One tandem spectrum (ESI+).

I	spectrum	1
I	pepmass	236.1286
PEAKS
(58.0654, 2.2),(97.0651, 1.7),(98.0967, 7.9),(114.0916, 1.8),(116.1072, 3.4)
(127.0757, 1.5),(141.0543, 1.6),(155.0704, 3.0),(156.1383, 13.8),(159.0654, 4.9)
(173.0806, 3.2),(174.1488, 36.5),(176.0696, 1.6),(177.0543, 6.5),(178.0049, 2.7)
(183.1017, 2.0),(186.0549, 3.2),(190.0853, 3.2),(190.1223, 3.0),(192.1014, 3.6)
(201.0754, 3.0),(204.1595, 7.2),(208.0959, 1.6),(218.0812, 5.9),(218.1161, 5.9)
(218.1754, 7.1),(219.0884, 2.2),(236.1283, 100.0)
The ion is C13H18NO3+. This scan alone may not settle the call. Eluted at 142 s.

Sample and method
Study organism: Cyanobacteria
Acquired on: Q Exactive
Study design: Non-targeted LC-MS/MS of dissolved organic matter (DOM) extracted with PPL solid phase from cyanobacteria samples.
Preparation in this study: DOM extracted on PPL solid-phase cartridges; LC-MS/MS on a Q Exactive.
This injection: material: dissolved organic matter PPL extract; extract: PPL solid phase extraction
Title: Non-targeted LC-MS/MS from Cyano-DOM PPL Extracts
